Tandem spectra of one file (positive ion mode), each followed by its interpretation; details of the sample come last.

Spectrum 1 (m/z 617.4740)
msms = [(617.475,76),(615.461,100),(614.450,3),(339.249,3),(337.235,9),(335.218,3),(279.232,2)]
C36H66NaO6+; most likely C36H66O6 as [M+Na]+. No structure assigned. RT = 341 s

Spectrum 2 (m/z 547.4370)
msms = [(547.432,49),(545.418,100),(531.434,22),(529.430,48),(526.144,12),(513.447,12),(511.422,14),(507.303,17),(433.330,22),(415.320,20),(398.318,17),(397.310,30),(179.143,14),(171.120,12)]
Tentative composition C34H59O5+. This scan alone may not settle the call. RT = 342 s

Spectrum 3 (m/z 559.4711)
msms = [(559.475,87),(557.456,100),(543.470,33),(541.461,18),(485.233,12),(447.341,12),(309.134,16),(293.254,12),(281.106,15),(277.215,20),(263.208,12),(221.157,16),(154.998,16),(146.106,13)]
Tentative composition C36H63O4+. This scan alone may not settle the call. RT = 342 s

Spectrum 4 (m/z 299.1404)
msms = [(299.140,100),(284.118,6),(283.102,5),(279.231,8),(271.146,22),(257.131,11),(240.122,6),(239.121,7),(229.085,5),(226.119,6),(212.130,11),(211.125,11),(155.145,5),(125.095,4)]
Composition C17H19N2O3+; not identified further. This scan alone may not settle the call. RT = 345 s

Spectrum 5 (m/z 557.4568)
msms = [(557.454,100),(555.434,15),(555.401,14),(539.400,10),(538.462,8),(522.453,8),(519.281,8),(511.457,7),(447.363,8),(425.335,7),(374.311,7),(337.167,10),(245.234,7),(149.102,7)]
Tentative composition C36H61O4+. This scan alone may not settle the call. RT = 348 s

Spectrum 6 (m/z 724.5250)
msms = [(685.443,8),(653.401,9),(653.342,6),(645.493,7,"C36H70O7P+ (C5H5N lost)"),(584.505,12,"C38H66NO3+"),(583.511,8,"C39H67O3+"),(519.251,6),(455.353,6),(365.255,8),(364.263,26),(362.279,16),(361.277,100),(149.087,6),(125.098,6,"C8H13O+")]
C41H75NO7P+; most likely C41H74NO7P as [M+H]+. No structure assigned. Likely class: Glycerophospholipids. RT = 351 s

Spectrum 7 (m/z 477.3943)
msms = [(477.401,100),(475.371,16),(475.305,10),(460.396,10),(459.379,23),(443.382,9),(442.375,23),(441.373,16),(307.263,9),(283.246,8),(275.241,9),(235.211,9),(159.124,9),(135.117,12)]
Mass differences fit 2 H2O to 441.373. RT = 351 s

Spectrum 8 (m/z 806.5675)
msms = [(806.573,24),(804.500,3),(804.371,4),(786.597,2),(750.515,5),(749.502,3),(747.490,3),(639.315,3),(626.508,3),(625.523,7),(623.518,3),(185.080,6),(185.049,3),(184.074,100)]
Likely the lipid PC 38:6 (C46H80NO8P, [M+H]+). This scan alone may not settle the call. RT = 351 s

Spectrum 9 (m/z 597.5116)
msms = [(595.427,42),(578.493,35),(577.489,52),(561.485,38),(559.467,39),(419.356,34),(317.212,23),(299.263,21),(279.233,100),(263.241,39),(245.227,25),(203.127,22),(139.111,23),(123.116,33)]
Tentative composition C36H69O6+. This scan alone may not settle the call. RT = 352 s

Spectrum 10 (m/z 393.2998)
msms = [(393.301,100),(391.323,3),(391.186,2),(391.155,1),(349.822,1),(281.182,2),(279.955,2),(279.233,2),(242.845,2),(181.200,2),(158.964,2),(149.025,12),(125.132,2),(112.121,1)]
Tentative composition C24H41O4+. This scan alone may not settle the call. RT = 352 s

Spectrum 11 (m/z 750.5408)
msms = [(750.547,63,"precursor"),(748.534,20),(747.517,17),(705.467,15),(610.526,33),(609.522,79),(391.273,17),(390.274,58,"C20H41NO4P+"),(387.293,20),(385.273,21),(362.274,24),(361.274,100,"C23H37O3+"),(269.228,15,"C20H29+"),(184.077,43,"C12H10NO+")]
Tentative composition C43H77NO7P+. Likely class: Glycerophospholipids. RT = 354 s

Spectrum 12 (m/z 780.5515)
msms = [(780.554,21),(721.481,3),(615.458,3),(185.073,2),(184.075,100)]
C44H79NO8P+; most likely C44H78NO8P as [M+H]+. No structure assigned. Likely class: Glycerophospholipids. This scan alone may not settle the call. RT = 356 s

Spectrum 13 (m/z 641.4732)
msms = [(641.473,100,"precursor"),(639.508,7),(639.453,20),(639.312,10),(638.444,9),(603.334,7),(501.353,7,"C31H49O5+"),(427.260,10),(407.177,9),(362.243,24),(361.234,84,"C22H33O4+"),(359.218,11,"C22H31O4+"),(343.215,11,"C18H31O6+"),(304.021,7)]
Tentative composition C40H65O6+. This scan alone may not settle the call. RT = 356 s

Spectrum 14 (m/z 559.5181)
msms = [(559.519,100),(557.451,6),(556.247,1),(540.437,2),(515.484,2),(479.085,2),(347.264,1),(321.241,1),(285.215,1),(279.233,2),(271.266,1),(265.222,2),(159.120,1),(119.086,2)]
Tentative composition C34H68N2NaO2+. Another ion of the same compound would help confirm this. RT = 359 s

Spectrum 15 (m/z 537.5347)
msms = [(537.532,54,"precursor"),(534.456,5),(519.529,4),(317.207,6),(300.308,9),(299.309,45),(283.285,15),(282.283,100,"C18H36NO+"),(281.298,26,"C18H37N2+"),(279.235,4),(251.202,4),(218.919,3),(149.136,3),(141.055,3)]
[M+H]+ of C34H68N2O2; a weak lead is N-[2-(hexadecanoylamino)ethyl]hexadecanamide, CCCCCCCCCCCCCCCC(=O)NCCNC(=O)CCCCCCCCCCCCCCC or something close to it. Likely class: Fatty Acyls. This scan alone may not settle the call. RT = 359 s.
Structure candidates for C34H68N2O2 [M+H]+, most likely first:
  N-[2-(hexadecanoylamino)ethyl]hexadecanamide, CCCCCCCCCCCCCCCC(=O)NCCNC(=O)CCCCCCCCCCCCCCC, p=0.63
  other, p=0.37

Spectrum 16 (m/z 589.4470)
msms = [(589.442,100,"precursor"),(587.559,12),(587.438,6),(341.210,4),(339.247,11,"C18H36NaO4+"),(337.237,20),(327.340,6),(319.221,9,"C18H32NaO3+"),(315.194,4),(310.320,8),(300.145,6),(297.245,4,"C18H33O3+"),(279.232,10),(279.090,3)]
Tentative composition C34H62NaO6+. Another ion of the same compound would help confirm this. RT = 359 s

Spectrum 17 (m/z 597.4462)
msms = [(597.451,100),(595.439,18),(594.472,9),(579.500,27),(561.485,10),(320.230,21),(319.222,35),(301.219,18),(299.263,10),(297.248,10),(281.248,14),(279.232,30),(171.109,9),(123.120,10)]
No confident match or formula. RT = 360 s

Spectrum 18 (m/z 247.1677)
msms = [(247.169,16,"precursor"),(234.853,3),(233.868,3),(230.889,4),(228.234,3),(206.141,6,"C10H16N5+ (C2H3N lost)"),(195.875,3),(189.115,9,"C10H13N4+ (C2H6N2 lost)"),(165.116,10),(163.975,4),(148.092,6),(137.989,3),(125.093,16),(124.088,100,"C6H10N3+")]
Tentative composition C12H19N6+. This scan alone may not settle the call. RT = 361 s

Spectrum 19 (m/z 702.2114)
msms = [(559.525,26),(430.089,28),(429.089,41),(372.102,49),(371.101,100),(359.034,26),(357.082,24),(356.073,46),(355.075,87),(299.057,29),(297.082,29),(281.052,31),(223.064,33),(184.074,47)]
Reads as siloxane background ion. This scan alone may not settle the call. RT = 362 s

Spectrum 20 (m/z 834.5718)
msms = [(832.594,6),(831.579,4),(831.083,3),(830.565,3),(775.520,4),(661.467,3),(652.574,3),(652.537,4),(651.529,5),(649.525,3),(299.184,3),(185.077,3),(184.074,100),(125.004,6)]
Tentative composition C45H82NNaO9P+. Another ion of the same compound would help confirm this. RT = 363 s

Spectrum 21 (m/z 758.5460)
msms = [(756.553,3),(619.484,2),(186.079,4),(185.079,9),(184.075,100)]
Formula candidates: C45H77NO6P+ (79% of fragment height). RT = 364 s

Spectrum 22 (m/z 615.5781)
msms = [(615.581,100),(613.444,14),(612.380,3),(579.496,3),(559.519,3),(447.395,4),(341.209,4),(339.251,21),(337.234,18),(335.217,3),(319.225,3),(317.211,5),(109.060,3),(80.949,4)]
Tentative composition C38H76N2NaO2+. Another ion of the same compound would help confirm this. RT = 365 s

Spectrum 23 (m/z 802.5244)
msms = [(802.534,44),(800.535,5),(799.639,10),(799.533,5),(798.557,7),(782.676,5),(756.510,7,"C41H75NO9P+ (CH2O2 lost)"),(743.454,16,"C39H68O11P+ (C3H9N lost)"),(620.467,8),(619.473,21),(185.076,14),(184.074,100),(164.013,9),(123.973,5)]
Tentative composition C42H77NO11P+. RT = 367 s

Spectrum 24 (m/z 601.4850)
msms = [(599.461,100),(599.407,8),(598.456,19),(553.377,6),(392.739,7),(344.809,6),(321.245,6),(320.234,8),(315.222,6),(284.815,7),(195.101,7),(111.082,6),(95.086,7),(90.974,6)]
Tentative composition C38H65O5+. This scan alone may not settle the call. RT = 368 s

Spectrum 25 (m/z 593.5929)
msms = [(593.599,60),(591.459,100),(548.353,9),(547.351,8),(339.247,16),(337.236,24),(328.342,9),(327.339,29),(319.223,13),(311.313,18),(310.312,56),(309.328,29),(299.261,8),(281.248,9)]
Tentative composition C38H77N2O2+. This scan alone may not settle the call. RT = 369 s

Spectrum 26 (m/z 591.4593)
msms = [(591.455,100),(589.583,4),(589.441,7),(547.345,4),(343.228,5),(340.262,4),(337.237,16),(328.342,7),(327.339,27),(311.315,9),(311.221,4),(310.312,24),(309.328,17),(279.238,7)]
Tentative composition C36H63O6+. This scan alone may not settle the call. RT = 370 s

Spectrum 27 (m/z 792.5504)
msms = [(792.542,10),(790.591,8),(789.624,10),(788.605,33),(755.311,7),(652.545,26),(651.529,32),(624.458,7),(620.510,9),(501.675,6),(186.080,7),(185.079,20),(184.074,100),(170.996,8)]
Tentative composition C45H79NO8P+. RT = 370 s

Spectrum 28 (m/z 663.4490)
msms = [(663.458,100,"precursor"),(661.436,12),(625.392,20),(608.390,39),(607.385,52,"C38H56O4P+ (C4H8 lost)"),(553.338,16,"C34H50O4P+"),(552.331,32),(551.334,29,"C34H48O4P+"),(551.310,24),(495.267,86,"C30H40O4P+"),(491.396,13),(439.204,22,"C26H32O4P+"),(384.147,14),(361.240,12)]
C42H64O4P+; most likely C42H63O4P as [M+H]+. No structure assigned. RT = 372 s.
Structure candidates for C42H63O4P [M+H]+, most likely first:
  Tris(2,4-di-tert-butylphenyl)phosphate, CC(C)(C)c1ccc(OP(=O)(Oc2ccc(C(C)(C)C)cc2C(C)(C)C)Oc2ccc(C(C)(C)C)cc2C(C)(C)C)c(C(C)(C)C)c1, p=0.22
  CC(C)(C)c1cc(OP(=O)(Oc2ccc(C(C)(C)C)cc2C(C)(C)C)Oc2ccc(C(C)(C)C)cc2C(C)(C)C)cc(C(C)(C)C)c1, p=0.04
  other, p=0.74

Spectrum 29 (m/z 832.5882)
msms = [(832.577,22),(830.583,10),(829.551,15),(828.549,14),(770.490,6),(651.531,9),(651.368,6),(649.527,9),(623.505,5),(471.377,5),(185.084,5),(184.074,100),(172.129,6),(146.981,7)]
C48H83NO8P+; most likely C48H82NO8P as [M+H]+. No structure assigned. RT = 372 s

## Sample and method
Organism: Homo sapiens
Mass spectrometer: maXis
Preparation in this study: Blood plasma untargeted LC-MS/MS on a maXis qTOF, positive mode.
Clinical group: after antibiotics
Method: LC-MS/MS positive mode maXis
Material: blood plasma
Time: 480 min after dosing
Treatment: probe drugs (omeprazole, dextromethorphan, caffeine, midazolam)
Title: INN - Drug Metabolism Blood
Tags: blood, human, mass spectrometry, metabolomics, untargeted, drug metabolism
